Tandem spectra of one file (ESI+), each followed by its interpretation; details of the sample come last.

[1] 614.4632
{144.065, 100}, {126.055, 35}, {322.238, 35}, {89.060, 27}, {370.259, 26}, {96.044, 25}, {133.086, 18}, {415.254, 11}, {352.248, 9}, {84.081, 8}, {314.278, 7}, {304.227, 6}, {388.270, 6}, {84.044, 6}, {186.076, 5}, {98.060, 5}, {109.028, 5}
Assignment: Candidate ion formulas, none certain: C34H64NO8+ 0.83. Under C34H64NO8+: fragment formulas: 388.270 C20H38NO6+, 370.259 C20H36NO5+, 352.248 C20H34NO4+, 322.238 C19H32NO3+, 304.227 C19H30NO2+, 186.076 C8H12NO4+, 144.065 C6H10NO3+, 126.055 C6H8NO2+, 109.028 C6H5O2+, 98.060 C5H8NO+, 96.044 C5H6NO+, 84.081 C5H10N+, 84.044 C4H6NO+. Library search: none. Retention time: 9.1 min.

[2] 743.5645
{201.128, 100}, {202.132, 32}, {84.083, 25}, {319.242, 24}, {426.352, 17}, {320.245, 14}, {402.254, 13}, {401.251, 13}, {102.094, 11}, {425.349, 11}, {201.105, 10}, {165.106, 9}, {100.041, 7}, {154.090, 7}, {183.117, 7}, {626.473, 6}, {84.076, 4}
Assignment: Tentative composition C38H75N6O8+. Confidence 0.59. Retention time: 9.2 min.
Peak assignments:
  626.473 C34H64N3O7+
  425.349 C23H45N4O3+
  402.254 C26H32N3O+
  401.251 C17H33N6O5+
  320.245 C17H30N5O+
  319.242 C24H31+
  201.128 C14H17O+
  183.117 C14H15+

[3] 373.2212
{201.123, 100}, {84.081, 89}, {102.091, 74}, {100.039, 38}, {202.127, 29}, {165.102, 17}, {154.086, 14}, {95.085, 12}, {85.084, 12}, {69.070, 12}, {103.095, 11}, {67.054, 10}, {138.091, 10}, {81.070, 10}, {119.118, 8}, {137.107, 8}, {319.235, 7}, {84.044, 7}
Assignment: Fragments with one fitting formula: 165.102 C9H13N2O+, 154.086 C8H12NO2+, 138.091 C8H12NO+, 137.107 C8H13N2+, 119.118 C5H15N2O+, 100.039 C4H6NO2+, 95.085 C7H11+, 84.081 C5H10N+, 84.044 C4H6NO+, 81.070 C6H9+, 69.070 C5H9+, 67.054 C5H7+. Possible markers: 84.081 (lysine or pipecolate immonium). Formula: undetermined. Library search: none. Retention time: 9.2 min.

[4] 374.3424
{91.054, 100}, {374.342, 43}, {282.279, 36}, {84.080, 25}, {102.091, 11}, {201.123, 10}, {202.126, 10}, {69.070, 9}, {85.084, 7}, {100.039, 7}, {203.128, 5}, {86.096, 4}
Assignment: C25H44NO+; most likely C25H44NO as [M]+. No structure assigned. Class: Benzene and substituted derivatives. Confidence 0.84. Retention time: 9.2 min.
Chance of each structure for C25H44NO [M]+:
  0.26 benzyl-hexadecanoyl-dimethylazanium, CCCCCCCCCCCCCCCC(=O)[N+](C)(C)Cc1ccccc1
  0.06 CCCCCCCCCCC(=O)CCCCC[N+](C)(C)Cc1ccccc1 (in silico)
  0.68 not listed
Peak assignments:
  374.342 precursor
  282.279 C18H36NO+ loss of C7H8
  102.091 C5H12NO+
  91.054 C7H7+
  86.096 C5H12N+
  84.080 C5H10N+
  69.070 C5H9+

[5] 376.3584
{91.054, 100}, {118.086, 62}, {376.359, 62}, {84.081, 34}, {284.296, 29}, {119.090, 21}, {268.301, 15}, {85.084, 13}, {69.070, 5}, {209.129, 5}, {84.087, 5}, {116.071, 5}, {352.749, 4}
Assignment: Ion formula C25H46NO+; adduct and structure open. A better scan would help confirm this. Confidence 0.96. Retention time: 9.3 min.
Chance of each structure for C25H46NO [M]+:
  0.11 benzyl-(2-hydroxyhexadecyl)-dimethylazanium, CCCCCCCCCCCCCCC(O)C[N+](C)(C)Cc1ccccc1
  0.08 C[N+](C)(CCCCCCCCCCCCCCCCO)Cc1ccccc1 (in silico)
  0.81 not listed
Peak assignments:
  376.359 precursor
  284.296 C18H38NO+ loss of C7H8
  268.301 C18H38N+
  91.054 C7H7+
  84.081 C5H10N+
  69.070 C5H9+

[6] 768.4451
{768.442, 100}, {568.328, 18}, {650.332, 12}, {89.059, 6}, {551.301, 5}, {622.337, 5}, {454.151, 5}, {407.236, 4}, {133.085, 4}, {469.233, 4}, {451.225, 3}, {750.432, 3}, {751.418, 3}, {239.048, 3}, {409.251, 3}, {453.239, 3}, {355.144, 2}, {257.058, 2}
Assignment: Mass differences fit NH3 to 751.418, H2O to 750.432. Fragments with one fitting formula: 89.059 C4H9O2+. Possible markers: 89.059 (polyethylene glycol unit). Formula: undetermined. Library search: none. Retention time: 9.5 min.

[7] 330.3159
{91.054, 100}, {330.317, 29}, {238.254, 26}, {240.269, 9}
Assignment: Tentatively benzyl-dimethyl-tetradec-1-enylazanium, CCCCCCCCCCCCC=C[N+](C)(C)Cc1ccccc1 or a related isomer (C23H40N, [M]+). Confidence 0.62. Retention time: 9.5 min.
Chance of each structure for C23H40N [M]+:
  0.62 benzyl-dimethyl-tetradec-1-enylazanium, CCCCCCCCCCCCC=C[N+](C)(C)Cc1ccccc1
  0.04 benzyl-dimethyl-tetradec-1-en-3-ylazanium, C=CC(CCCCCCCCCCC)[N+](C)(C)Cc1ccccc1
  0.34 not listed
Peak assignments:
  330.317 precursor
  240.269 C16H34N+ loss of C7H6
  238.254 C16H32N+ loss of C7H8
  91.054 C7H7+

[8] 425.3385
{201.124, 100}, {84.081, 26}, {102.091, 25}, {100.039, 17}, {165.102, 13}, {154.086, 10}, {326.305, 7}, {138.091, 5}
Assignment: Tentative composition C24H45N2O4+. Confidence 0.51. Retention time: 9.5 min.
Peak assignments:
  326.305 C20H40NO2+ loss of C4H5NO2
  201.124 C9H17N2O3+
  165.102 C9H13N2O+
  154.086 C8H12NO2+
  138.091 C8H12NO+
  102.091 C5H12NO+
  100.039 C4H6NO2+
  84.081 C5H10N+

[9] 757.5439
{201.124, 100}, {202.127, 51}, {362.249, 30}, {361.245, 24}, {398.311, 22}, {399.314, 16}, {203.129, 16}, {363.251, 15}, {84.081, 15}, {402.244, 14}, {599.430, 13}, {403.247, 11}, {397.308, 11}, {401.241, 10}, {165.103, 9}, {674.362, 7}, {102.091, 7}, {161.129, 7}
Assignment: Fragments with one fitting formula: 165.103 C9H13N2O+, 161.129 C7H17N2O2+, 102.091 C5H12NO+, 84.081 C5H10N+. Formula: undetermined. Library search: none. Retention time: 9.5 min.

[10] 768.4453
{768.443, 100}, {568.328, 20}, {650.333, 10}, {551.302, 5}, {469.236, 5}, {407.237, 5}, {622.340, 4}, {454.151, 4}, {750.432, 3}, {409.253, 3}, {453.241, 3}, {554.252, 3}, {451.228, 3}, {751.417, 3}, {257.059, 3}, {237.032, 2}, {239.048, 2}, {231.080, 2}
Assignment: Mass differences fit NH3 to 751.417, H2O to 750.432. Formula: undetermined. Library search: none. Retention time: 9.5 min.

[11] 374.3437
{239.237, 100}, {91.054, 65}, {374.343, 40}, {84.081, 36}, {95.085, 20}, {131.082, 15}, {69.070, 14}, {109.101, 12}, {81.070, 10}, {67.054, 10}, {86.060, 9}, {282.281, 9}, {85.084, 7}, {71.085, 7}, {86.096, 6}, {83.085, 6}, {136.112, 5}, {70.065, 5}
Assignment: C25H44NO+; most likely C25H44NO as [M]+. No structure assigned. Class: Benzene and substituted derivatives. Confidence 0.86. Retention time: 9.5 min.
Chance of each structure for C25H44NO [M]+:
  0.15 CCCCCCCCCCCC(=O)CCCC[N+](C)(C)Cc1ccccc1 (in silico)
  0.06 CCCCCCCCCCCCC(=O)CCC[N+](C)(C)Cc1ccccc1 (in silico)
  0.79 not listed
Peak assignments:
  374.343 precursor
  239.237 C16H31O+
  136.112 C9H14N+
  109.101 C8H13+
  95.085 C7H11+
  91.054 C7H7+
  86.096 C5H12N+
  86.060 C4H8NO+
  84.081 C5H10N+
  83.085 C6H11+
  81.070 C6H9+
  71.085 C5H11+
  70.065 C4H8N+
  69.070 C5H9+
  67.054 C5H7+

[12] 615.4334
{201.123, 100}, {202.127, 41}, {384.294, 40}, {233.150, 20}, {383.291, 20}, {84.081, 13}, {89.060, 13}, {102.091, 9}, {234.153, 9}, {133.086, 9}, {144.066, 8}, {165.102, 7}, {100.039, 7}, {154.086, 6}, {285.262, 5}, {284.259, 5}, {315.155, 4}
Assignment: Tentatively CC(C)CCCCCCCCCC(=O)N(O)CCCCCNC(=O)CCC(=O)N(O)CCCCCNC(=O)CCC(=O)O or a related isomer (C31H58N4O8, [M+H]+). Class: Fatty Acyls. A better scan would help confirm this. Confidence 0.56. Retention time: 9.5 min.
Chance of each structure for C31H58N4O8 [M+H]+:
  0.13 CC(C)CCCCCCCCCC(=O)N(O)CCCCCNC(=O)CCC(=O)N(O)CCCCCNC(=O)CCC(=O)O
  0.03 CCCCCCCCCCCCC(=O)N(O)CCCCCNC(=O)CCC(=O)N(O)CCCCCNC(=O)CCC(=O)O (in silico)
  0.84 not listed
Peak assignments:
  383.291 C21H39N2O4+
  315.155 C14H23N2O6+
  284.259 C17H34NO2+
  233.150 C10H21N2O4+
  201.123 C9H17N2O3+
  165.102 C9H13N2O+
  154.086 C8H12NO2+
  144.066 C6H10NO3+
  102.091 C5H12NO+
  100.039 C4H6NO2+
  84.081 C5H10N+

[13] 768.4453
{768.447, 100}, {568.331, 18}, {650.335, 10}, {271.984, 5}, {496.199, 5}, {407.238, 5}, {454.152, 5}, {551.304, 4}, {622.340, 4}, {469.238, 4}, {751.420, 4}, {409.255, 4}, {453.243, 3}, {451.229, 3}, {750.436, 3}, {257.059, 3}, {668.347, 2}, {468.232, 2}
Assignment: Mass differences fit H2O to 750.436. Formula: undetermined. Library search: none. Retention time: 9.6 min.

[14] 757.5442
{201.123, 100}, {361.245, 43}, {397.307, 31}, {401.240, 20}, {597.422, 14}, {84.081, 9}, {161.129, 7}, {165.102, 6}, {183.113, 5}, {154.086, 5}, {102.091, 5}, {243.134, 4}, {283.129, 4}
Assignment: Fragments with one fitting formula: 165.102 C9H13N2O+, 161.129 C7H17N2O2+, 154.086 C8H12NO2+, 84.081 C5H10N+. Candidate ion formulas, none certain: C38H73N6O9+ 0.22. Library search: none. Retention time: 9.6 min.

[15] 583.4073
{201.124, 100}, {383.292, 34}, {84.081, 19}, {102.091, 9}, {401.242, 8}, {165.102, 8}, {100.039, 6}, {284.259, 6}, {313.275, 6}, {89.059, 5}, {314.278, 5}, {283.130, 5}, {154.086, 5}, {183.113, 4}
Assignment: Tentatively Bisu-14, O=C1CCCCCCCCCCCCC(=O)N(O)CCCCCNC(=O)CCC(=O)N(O)CCCCCNC(=O)C1 or a related isomer (C30H54N4O7, [M+H]+). Confidence 0.68. Retention time: 9.6 min.
Chance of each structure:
  0.30 tenacibactin H, CC(C)CCCCCCCCC(=O)N(O)CCCCCNC(=O)CCC(=O)N(O)CCCCCNC(=O)CCC(=O)O as [M+H-H2O]+
  0.15 Bisu-14, O=C1CCCCCCCCCCCCC(=O)N(O)CCCCCNC(=O)CCC(=O)N(O)CCCCCNC(=O)C1 as [M+H]+
  0.55 not listed
Peak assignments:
  383.292 C21H39N2O4+
  313.275 C19H37O3+
  284.259 C17H34NO2+
  201.124 C9H17N2O3+
  183.113 C9H15N2O2+
  165.102 C9H13N2O+
  154.086 C8H12NO2+
  102.091 C5H12NO+
  100.039 C4H6NO2+
  84.081 C5H10N+

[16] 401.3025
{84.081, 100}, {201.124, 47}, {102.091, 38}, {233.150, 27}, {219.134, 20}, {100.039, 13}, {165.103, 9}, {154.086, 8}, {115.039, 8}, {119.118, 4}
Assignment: Candidate ion formulas, none certain: C21H41N2O5+ 0.56. The first would be C21H40N2O5 as [M+H]+. Under C21H41N2O5+: peaks explained: 233.150 C10H21N2O4+, 219.134 C9H19N2O4+, 201.124 C9H17N2O3+, 165.103 C9H13N2O+, 154.086 C8H12NO2+, 119.118 C5H15N2O+, 115.039 C5H7O3+, 102.091 C5H12NO+, 100.039 C4H6NO2+, 84.081 C5H10N+. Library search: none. Retention time: 9.6 min.

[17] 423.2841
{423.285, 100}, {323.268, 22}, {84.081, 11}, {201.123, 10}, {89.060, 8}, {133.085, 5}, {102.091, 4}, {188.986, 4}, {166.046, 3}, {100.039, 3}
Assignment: Fragments with one fitting formula: 102.091 C5H12NO+, 100.039 C4H6NO2+, 89.060 C4H9O2+, 84.081 C5H10N+. Possible markers: 89.060 (polyethylene glycol unit), 84.081 (lysine or pipecolate immonium). Formula: undetermined. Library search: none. Retention time: 9.6 min.

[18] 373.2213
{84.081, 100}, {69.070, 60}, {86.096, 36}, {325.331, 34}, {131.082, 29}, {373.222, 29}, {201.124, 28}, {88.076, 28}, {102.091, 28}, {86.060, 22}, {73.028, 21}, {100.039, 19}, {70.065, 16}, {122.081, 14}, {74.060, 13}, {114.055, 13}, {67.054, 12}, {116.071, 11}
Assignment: Fragments with one fitting formula: 131.082 C5H11N2O2+, 122.081 C4H12NO3+, 116.071 C5H10NO2+, 114.055 C5H8NO2+, 102.091 C5H12NO+, 100.039 C4H6NO2+, 88.076 C4H10NO+, 86.096 C5H12N+, 86.060 C4H8NO+, 84.081 C5H10N+, 74.060 C3H8NO+, 73.028 C3H5O2+, 70.065 C4H8N+, 69.070 C5H9+, 67.054 C5H7+. Possible markers: 86.096 (leucine or isoleucine immonium), 84.081 (lysine or pipecolate immonium), 70.065 (proline immonium). Formula: undetermined. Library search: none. Retention time: 9.7 min.

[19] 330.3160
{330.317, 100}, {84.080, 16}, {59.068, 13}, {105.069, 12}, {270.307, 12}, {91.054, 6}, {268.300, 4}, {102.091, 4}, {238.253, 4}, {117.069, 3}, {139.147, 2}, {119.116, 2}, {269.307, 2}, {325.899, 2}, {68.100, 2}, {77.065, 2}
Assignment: Tentative composition C23H40N+. Retention time: 9.7 min.

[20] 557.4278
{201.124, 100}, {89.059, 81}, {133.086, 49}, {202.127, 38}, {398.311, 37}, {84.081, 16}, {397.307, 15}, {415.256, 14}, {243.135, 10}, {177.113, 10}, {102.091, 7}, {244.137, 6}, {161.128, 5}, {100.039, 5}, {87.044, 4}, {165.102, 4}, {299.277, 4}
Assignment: Fragments with one fitting formula: 133.086 C6H13O3+, 102.091 C5H12NO+, 89.059 C4H9O2+, 84.081 C5H10N+. Possible markers: 133.086 (polyethylene glycol unit), 89.059 (polyethylene glycol unit), 84.081 (lysine or pipecolate immonium). Formula: undetermined. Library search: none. Retention time: 9.7 min.

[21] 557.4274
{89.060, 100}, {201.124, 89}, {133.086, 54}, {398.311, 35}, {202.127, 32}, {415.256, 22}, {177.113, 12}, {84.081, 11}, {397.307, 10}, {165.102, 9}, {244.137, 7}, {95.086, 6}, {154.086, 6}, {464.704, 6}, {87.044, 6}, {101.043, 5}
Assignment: Fragments with one fitting formula: 165.102 C9H13N2O+, 154.086 C8H12NO2+, 133.086 C6H13O3+, 95.086 C7H11+, 89.060 C4H9O2+, 87.044 C4H7O2+, 84.081 C5H10N+. Possible markers: 133.086 (polyethylene glycol unit), 89.060 (polyethylene glycol unit). Formula: undetermined. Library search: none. Retention time: 9.7 min.

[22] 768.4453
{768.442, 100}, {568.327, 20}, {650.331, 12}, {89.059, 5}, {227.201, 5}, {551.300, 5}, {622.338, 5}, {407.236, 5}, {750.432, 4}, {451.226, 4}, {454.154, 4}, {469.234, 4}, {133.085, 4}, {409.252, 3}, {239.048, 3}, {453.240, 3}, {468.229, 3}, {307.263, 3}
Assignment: Mass differences fit H2O to 750.432. Fragments with one fitting formula: 89.059 C4H9O2+. Possible markers: 89.059 (polyethylene glycol unit). Formula: undetermined. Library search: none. Retention time: 9.8 min.

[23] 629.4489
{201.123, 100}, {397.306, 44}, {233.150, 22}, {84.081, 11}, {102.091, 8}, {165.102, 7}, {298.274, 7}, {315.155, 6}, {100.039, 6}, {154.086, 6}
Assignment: Tentative composition C32H61N4O8+. Confidence 0.81. Retention time: 9.9 min.
Chance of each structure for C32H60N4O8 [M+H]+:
  0.14 O=C1CCCCCCCN(O)C(=O)CCCCCCCN(O)C(=O)CCCCCCCN(O)C(=O)CCCCCCCN1O
  0.86 not listed
Peak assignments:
  397.306 C22H41N2O4+
  315.155 C14H23N2O6+
  298.274 C18H36NO2+
  233.150 C10H21N2O4+
  201.123 C9H17N2O3+
  165.102 C9H13N2O+
  154.086 C8H12NO2+
  102.091 C5H12NO+
  100.039 C4H6NO2+
  84.081 C5H10N+

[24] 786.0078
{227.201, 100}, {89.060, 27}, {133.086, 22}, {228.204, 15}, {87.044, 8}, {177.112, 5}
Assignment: Fragments with one fitting formula: 133.086 C6H13O3+, 89.060 C4H9O2+, 87.044 C4H7O2+. Possible markers: 133.086 (polyethylene glycol unit), 89.060 (polyethylene glycol unit). Formula: undetermined. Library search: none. Retention time: 9.9 min.

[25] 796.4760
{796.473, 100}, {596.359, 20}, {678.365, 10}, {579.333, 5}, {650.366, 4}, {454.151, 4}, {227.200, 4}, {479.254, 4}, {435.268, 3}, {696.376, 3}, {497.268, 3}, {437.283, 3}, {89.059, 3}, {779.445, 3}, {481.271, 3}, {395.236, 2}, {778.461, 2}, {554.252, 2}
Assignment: Fragments with one fitting formula: 89.059 C4H9O2+. Formula: undetermined. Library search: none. Retention time: 9.9 min.

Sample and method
Sample origin: Streptomyces coelicolor
Instrument: Orbitrap ID-X
This injection: extract: butanol; method: Orbitrap ID-X LC-MS/MS
Project: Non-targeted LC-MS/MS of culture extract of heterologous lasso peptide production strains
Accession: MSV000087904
